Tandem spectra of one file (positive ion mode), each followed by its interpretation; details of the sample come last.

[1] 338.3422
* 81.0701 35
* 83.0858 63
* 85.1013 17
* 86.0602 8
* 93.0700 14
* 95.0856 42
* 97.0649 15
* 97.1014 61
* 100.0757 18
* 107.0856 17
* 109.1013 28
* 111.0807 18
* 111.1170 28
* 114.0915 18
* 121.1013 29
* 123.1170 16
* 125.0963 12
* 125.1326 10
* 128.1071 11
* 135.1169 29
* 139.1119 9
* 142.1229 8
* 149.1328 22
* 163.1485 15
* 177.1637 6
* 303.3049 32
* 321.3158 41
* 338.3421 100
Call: C22H44NO+; most likely C22H43NO as [M+H]+. No structure assigned. Class: Fatty Acyls. Elutes at 371 s.
Assigned peaks: m/z 81.0701 C6H9+ | m/z 83.0858 C6H11+ | m/z 85.1013 C6H13+ | m/z 86.0602 C4H8NO+ | m/z 93.0700 C7H9+ | m/z 95.0856 C7H11+ | m/z 97.0649 C6H9O+ | m/z 97.1014 C7H13+ | m/z 100.0757 C5H10NO+ | m/z 107.0856 C8H11+ | m/z 109.1013 C8H13+ | m/z 111.0807 C7H11O+ | m/z 111.1170 C8H15+ | m/z 114.0915 C6H12NO+ | m/z 121.1013 C9H13+ | m/z 123.1170 C9H15+ | m/z 125.0963 C8H13O+ | m/z 125.1326 C9H17+ | m/z 128.1071 C7H14NO+ | m/z 135.1169 C10H15+ | m/z 139.1119 C9H15O+ | m/z 142.1229 C8H16NO+ | m/z 149.1328 C11H17+ | m/z 163.1485 C12H19+ | m/z 177.1637 C13H21+ | m/z 303.3049 C22H39+ (loss of H2O + NH3) | m/z 321.3158 C22H41O+ (loss of NH3) | m/z 338.3421 precursor

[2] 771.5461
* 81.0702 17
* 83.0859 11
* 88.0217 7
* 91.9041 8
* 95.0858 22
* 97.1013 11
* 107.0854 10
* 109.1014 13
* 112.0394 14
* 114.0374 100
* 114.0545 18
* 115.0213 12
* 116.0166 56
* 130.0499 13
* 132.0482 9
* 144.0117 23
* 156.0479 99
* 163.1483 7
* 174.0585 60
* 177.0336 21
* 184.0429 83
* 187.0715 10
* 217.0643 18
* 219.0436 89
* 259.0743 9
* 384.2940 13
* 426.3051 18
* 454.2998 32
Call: Fragments with one fitting formula: 163.1483 C12H19+, 130.0499 C5H8NO3+, 114.0545 C5H8NO2+, 112.0394 C5H6NO2+, 109.1014 C8H13+, 107.0854 C8H11+, 97.1013 C7H13+, 95.0858 C7H11+, 83.0859 C6H11+, 81.0702 C6H9+. Elutes at 346 s.

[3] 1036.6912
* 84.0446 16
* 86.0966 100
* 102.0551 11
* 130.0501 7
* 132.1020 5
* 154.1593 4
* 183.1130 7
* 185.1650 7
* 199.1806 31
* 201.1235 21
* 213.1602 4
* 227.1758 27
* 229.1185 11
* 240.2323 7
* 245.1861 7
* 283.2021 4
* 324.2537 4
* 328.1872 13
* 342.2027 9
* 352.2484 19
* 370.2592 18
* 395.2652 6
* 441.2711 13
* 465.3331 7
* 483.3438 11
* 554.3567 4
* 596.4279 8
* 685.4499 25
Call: C53H94N7O13+; most likely C53H93N7O13 as [M+H]+. No structure assigned. Elutes at 344 s.
Structure candidates for C53H93N7O13 [M+H]+, most likely first: 30% Surfactin C, CC(C)CCCCCCCCCC1CC(O)=NC(CCC(=O)O)C(O)=NC(CC(C)C)C(O)=NC(CC(C)C)C(O)=NC(C(C)C)C(O)=NC(CC(=O)O)C(O)=NC(CC(C)C)C(O)=NC(CC(C)C)C(=O)O1 | 15% CCCCCCCCCCCCC1CC(=O)NC(CCC(=O)O)C(=O)NC(CC(C)C)C(=O)NC(CC(C)C)C(=O)NC(C(C)C)C(=O)NC(CC(=O)O)C(=O)NC(CC(C)C)C(=O)NC(CC(C)C)C(=O)O1 | 7% CC(C)CCCCCCCCCCC1OC(=O)C(CC(C)C)NC(=O)C(CC(C)C)NC(=O)C(CC(=O)O)NC(=O)C(C(C)C)NC(=O)C(CC(C)C)NC(=O)C(CC(C)C)NC(=O)C(CCC(=O)O)NC1=O | 6% CCC(C)CCCCCCCCC1CC(O)=NC(CCC(=O)O)C(O)=NC(CC(C)C)C(O)=NC(CC(C)C)C(O)=NC(C(C)C)C(O)=NC(CC(=O)O)C(O)=NC(CC(C)C)C(O)=NC(CC(C)C)C(=O)O1 | 5% CCC(C)CCCCCCCCC1CC(=O)NC(CCC(=O)O)C(=O)NC(CC(C)C)C(=O)NC(CC(C)C)C(=O)NC(C(C)C)C(=O)NC(CC(=O)O)C(=O)NC(CC(C)C)C(=O)NC(C(C)CC)C(=O)O1 | 37% other
Assigned peaks: m/z 84.0446 C4H6NO+ | m/z 86.0966 C5H12N+ | m/z 102.0551 C4H8NO2+ | m/z 130.0501 C5H8NO3+ | m/z 132.1020 C6H14NO2+ | m/z 154.1593 C10H20N+ | m/z 183.1130 C9H15N2O2+ | m/z 185.1650 C10H21N2O+ | m/z 199.1806 C11H23N2O+ | m/z 201.1235 C9H17N2O3+ | m/z 213.1602 C11H21N2O2+ | m/z 227.1758 C12H23N2O2+ | m/z 229.1185 C10H17N2O4+ | m/z 240.2323 C15H30NO+ | m/z 245.1861 C12H25N2O3+ | m/z 283.2021 C15H27N2O3+ | m/z 324.2537 C19H34NO3+

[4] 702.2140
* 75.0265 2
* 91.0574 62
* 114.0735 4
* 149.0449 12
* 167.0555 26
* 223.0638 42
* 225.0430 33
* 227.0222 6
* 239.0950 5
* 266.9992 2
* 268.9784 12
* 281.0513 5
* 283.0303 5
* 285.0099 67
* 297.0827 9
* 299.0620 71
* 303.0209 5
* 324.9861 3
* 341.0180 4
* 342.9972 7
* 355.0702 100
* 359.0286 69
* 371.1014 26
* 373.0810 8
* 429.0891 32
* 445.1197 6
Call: Reads as siloxane background ion. Elutes at 361 s.

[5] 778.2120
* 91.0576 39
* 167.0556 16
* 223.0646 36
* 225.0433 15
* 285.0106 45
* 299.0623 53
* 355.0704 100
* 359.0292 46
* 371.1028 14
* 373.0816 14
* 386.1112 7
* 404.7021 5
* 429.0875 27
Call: Reads as siloxane background ion. Elutes at 353 s.

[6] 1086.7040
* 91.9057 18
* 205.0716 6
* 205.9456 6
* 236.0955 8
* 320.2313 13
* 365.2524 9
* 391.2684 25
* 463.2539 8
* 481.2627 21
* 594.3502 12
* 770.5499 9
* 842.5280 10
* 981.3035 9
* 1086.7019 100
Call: C55H97N7NaO13+; most likely C55H97N7O13 as [M+Na]+. No structure assigned. This scan alone may not settle the call. Elutes at 355 s.
Assigned peaks: m/z 236.0955 C15H12N2O+• | m/z 320.2313 C16H31N3NaO2+ | m/z 1086.7019 precursor

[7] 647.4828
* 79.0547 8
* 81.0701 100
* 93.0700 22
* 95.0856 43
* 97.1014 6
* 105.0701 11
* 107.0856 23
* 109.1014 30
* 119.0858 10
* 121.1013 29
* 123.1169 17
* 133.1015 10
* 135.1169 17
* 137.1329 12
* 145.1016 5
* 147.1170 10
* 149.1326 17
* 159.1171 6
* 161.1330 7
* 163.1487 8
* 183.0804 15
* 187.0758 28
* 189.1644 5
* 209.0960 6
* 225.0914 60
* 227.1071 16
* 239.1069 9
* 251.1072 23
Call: Tentative composition C46H63O2+. Elutes at 351 s.
Assigned peaks: m/z 79.0547 C6H7+ | m/z 81.0701 C6H9+ | m/z 93.0700 C7H9+ | m/z 95.0856 C7H11+ | m/z 97.1014 C7H13+ | m/z 105.0701 C8H9+ | m/z 107.0856 C8H11+ | m/z 109.1014 C8H13+ | m/z 119.0858 C9H11+ | m/z 121.1013 C9H13+ | m/z 123.1169 C9H15+ | m/z 133.1015 C10H13+ | m/z 135.1169 C10H15+ | m/z 137.1329 C10H17+ | m/z 145.1016 C11H13+ | m/z 147.1170 C11H15+ | m/z 149.1326 C11H17+ | m/z 159.1171 C12H15+ | m/z 161.1330 C12H17+ | m/z 163.1487 C12H19+ | m/z 183.0804 C13H11O+ | m/z 187.0758 C12H11O2+ | m/z 189.1644 C14H21+ | m/z 209.0960 C15H13O+ | m/z 225.0914 C15H13O2+ | m/z 227.1071 C15H15O2+ | m/z 239.1069 C16H15O2+ | m/z 251.1072 C17H15O2+

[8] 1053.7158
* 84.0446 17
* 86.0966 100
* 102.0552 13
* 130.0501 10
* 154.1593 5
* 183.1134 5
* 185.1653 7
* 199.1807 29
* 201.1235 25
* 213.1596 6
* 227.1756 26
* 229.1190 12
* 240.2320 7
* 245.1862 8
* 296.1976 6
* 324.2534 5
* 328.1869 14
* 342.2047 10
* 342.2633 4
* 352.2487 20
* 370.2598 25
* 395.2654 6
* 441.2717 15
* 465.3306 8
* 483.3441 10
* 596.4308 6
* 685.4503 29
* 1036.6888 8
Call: [M+NH4]+ of C53H93N7O13; a weak lead is CCCCCCCCCCCCC1CC(=O)NC(CCC(=O)O)C(=O)NC(CC(C)C)C(=O)NC(CC(C)C)C(=O)NC(C(C)C)C(=O)NC(CC(=O)O)C(=O)NC(CC(C)C)C(=O)NC(CC(C)C)C(=O)O1 or something close to it. Elutes at 345 s.
Structure candidates for C53H93N7O13 [M+NH4]+, most likely first: 6% CCCCCCCCCCCCC1CC(=O)NC(CCC(=O)O)C(=O)NC(CC(C)C)C(=O)NC(CC(C)C)C(=O)NC(C(C)C)C(=O)NC(CC(=O)O)C(=O)NC(CC(C)C)C(=O)NC(CC(C)C)C(=O)O1 | 6% Surfactin C, CC(C)CCCCCCCCCC1CC(O)=NC(CCC(=O)O)C(O)=NC(CC(C)C)C(O)=NC(CC(C)C)C(O)=NC(C(C)C)C(O)=NC(CC(=O)O)C(O)=NC(CC(C)C)C(O)=NC(CC(C)C)C(=O)O1 | 88% other
Assigned peaks: m/z 84.0446 C4H6NO+ | m/z 86.0966 C5H12N+ | m/z 102.0552 C4H8NO2+ | m/z 130.0501 C5H8NO3+ | m/z 154.1593 C10H20N+ | m/z 183.1134 C9H15N2O2+ | m/z 185.1653 C10H21N2O+ | m/z 199.1807 C11H23N2O+ | m/z 201.1235 C9H17N2O3+ | m/z 213.1596 C11H21N2O2+ | m/z 227.1756 C12H23N2O2+ | m/z 240.2320 C15H30NO+ | m/z 245.1862 C12H25N2O3+ | m/z 296.1976 C15H26N3O3+ | m/z 324.2534 C19H34NO3+ | m/z 328.1869 C15H26N3O5+ | m/z 342.2047 C17H24N7O+ | m/z 342.2633 C19H36NO4+ | m/z 1036.6888 C53H94N7O13+ (loss of NH3)

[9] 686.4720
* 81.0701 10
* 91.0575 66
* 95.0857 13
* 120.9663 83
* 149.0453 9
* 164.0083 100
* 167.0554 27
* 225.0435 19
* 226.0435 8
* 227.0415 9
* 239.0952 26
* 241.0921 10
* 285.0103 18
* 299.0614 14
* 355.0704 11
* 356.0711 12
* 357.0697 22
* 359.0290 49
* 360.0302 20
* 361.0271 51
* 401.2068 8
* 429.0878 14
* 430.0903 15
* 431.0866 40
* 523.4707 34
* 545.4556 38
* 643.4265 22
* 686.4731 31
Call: Tentative composition C35H70NNaO8P+. This scan alone may not settle the call. Elutes at 381 s.

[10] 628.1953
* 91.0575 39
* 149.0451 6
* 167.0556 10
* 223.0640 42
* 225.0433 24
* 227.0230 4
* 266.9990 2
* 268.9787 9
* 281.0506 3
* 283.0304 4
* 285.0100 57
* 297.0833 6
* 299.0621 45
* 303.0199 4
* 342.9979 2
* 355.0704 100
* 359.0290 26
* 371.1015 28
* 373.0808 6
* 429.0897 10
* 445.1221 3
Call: Reads as siloxane background ion. Elutes at 351 s.

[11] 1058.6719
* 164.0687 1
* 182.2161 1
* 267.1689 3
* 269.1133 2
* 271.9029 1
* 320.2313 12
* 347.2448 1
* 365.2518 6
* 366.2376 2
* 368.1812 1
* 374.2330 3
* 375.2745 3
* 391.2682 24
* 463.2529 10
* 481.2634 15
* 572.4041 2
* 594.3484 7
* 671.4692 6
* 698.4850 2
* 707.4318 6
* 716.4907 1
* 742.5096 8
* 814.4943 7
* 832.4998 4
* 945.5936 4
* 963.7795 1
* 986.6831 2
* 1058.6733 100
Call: C53H93N7NaO13+; most likely C53H93N7O13 as [M+Na]+. No structure assigned. Elutes at 343 s.
Structure candidates for C53H93N7O13 [M+Na]+, most likely first: 30% Surfactin C, CC(C)CCCCCCCCCC1CC(O)=NC(CCC(=O)O)C(O)=NC(CC(C)C)C(O)=NC(CC(C)C)C(O)=NC(C(C)C)C(O)=NC(CC(=O)O)C(O)=NC(CC(C)C)C(O)=NC(CC(C)C)C(=O)O1 | 10% CC(C)CCCCCCCCCCC1OC(=O)C(CC(C)C)NC(=O)C(CC(C)C)NC(=O)C(CC(=O)O)NC(=O)C(C(C)C)NC(=O)C(CC(C)C)NC(=O)C(CC(C)C)NC(=O)C(CCC(=O)O)NC1=O | 10% CCCCCCCCCCCCC1CC(=O)NC(CCC(=O)O)C(=O)NC(CC(C)C)C(=O)NC(CC(C)C)C(=O)NC(C(C)C)C(=O)NC(CC(=O)O)C(=O)NC(CC(C)C)C(=O)NC(CC(C)C)C(=O)O1 | 6% CCC(C)CCCCCCCCC1CC(O)=NC(CCC(=O)O)C(O)=NC(CC(C)C)C(O)=NC(CC(C)C)C(O)=NC(C(C)C)C(O)=NC(CC(=O)O)C(O)=NC(CC(C)C)C(O)=NC(CC(C)C)C(=O)O1 | 6% CCC(C)CCCCCCCCC1CC(=O)NC(CCC(=O)O)C(=O)NC(CC(C)C)C(=O)NC(CC(C)C)C(=O)NC(C(C)C)C(=O)NC(CC(=O)O)C(=O)NC(CC(C)C)C(=O)NC(C(C)CC)C(=O)O1 | 38% other
Assigned peaks: m/z 267.1689 C12H24N2NaO3+ | m/z 320.2313 C16H31N3NaO2+ | m/z 1058.6733 precursor

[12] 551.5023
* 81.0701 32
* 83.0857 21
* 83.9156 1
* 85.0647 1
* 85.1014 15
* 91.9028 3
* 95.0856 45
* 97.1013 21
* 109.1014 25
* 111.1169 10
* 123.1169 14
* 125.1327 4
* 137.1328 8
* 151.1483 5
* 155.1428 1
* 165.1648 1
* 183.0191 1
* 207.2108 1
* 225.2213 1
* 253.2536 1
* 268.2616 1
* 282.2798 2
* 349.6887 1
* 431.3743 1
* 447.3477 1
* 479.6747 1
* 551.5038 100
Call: Tentative composition C35H67O4+. Elutes at 365 s.
Assigned peaks: m/z 81.0701 C6H9+ | m/z 83.0857 C6H11+ | m/z 85.1014 C6H13+ | m/z 95.0856 C7H11+ | m/z 97.1013 C7H13+ | m/z 109.1014 C8H13+ | m/z 111.1169 C8H15+ | m/z 123.1169 C9H15+ | m/z 125.1327 C9H17+ | m/z 137.1328 C10H17+ | m/z 151.1483 C11H19+ | m/z 551.5038 precursor

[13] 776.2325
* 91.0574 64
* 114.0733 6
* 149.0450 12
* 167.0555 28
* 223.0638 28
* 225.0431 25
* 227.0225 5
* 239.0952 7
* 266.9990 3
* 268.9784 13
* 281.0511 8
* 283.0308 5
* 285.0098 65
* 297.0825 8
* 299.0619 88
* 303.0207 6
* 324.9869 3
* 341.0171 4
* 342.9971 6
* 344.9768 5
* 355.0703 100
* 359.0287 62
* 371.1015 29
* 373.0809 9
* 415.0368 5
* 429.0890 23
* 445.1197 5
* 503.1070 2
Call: Reads as siloxane background ion. Elutes at 374 s.

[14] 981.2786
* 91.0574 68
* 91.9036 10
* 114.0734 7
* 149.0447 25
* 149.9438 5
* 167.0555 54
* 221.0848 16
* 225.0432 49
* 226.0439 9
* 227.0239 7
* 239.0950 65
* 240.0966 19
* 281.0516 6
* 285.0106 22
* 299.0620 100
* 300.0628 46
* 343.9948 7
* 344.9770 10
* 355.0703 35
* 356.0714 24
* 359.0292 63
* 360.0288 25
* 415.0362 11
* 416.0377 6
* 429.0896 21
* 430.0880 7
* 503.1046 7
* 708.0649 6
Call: Reads as siloxane background ion. Elutes at 360 s.

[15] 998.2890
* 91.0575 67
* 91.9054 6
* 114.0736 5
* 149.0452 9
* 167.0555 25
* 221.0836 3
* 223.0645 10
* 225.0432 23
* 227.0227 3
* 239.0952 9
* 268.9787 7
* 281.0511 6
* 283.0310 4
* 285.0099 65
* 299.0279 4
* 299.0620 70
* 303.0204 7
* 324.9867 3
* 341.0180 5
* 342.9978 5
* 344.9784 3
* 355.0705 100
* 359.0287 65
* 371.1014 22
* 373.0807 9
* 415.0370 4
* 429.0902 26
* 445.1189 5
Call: Reads as siloxane background ion. Elutes at 362 s.

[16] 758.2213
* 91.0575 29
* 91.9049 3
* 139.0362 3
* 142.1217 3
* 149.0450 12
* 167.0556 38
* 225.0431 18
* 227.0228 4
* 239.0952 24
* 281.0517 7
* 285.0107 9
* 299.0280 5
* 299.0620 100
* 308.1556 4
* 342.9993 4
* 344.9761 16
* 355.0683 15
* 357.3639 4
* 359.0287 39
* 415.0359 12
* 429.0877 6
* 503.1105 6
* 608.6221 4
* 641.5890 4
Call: Reads as siloxane background ion. Elutes at 379 s.

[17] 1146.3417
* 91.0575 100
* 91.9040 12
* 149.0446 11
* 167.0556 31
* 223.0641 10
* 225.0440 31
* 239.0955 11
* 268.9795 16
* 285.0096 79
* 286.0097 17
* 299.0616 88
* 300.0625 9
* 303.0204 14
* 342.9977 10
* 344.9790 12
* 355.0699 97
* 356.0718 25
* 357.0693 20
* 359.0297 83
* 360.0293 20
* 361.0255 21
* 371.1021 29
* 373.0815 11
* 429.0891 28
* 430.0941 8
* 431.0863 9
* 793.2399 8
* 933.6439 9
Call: Reads as siloxane background ion. Elutes at 370 s.

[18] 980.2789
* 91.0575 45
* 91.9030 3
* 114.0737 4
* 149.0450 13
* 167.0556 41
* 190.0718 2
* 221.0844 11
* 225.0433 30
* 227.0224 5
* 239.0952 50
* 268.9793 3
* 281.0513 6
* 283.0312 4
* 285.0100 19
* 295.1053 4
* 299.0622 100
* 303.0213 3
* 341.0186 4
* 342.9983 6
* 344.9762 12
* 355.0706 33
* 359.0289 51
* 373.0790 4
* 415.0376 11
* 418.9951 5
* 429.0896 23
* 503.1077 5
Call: Reads as siloxane background ion. Elutes at 382 s.

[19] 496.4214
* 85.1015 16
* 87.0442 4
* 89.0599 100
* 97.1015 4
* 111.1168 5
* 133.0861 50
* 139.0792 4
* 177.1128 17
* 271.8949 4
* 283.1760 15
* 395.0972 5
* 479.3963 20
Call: [M+NH4]+ of C26H54O7; a weak lead is 3,6,9,12,15,18-Hexaoxadotriacontan-1-ol, CCCCCCCCCCCCCCOCCOCCOCCOCCOCCOCCO or something close to it. Elutes at 343 s.
Structure candidates for C26H54O7 [M+NH4]+, most likely first: 59% 3,6,9,12,15,18-Hexaoxadotriacontan-1-ol, CCCCCCCCCCCCCCOCCOCCOCCOCCOCCOCCO | 41% other
Assigned peaks: m/z 85.1015 C6H13+ | m/z 87.0442 C4H7O2+ | m/z 111.1168 C8H15+ | m/z 283.1760 C12H27O7+ | m/z 479.3963 C26H55O7+ (loss of NH3)

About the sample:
Source: Bacillus subtilis
Mass spectrometer: Q Exactive
Project: Bacillus-Fungus interaction IV
Accession: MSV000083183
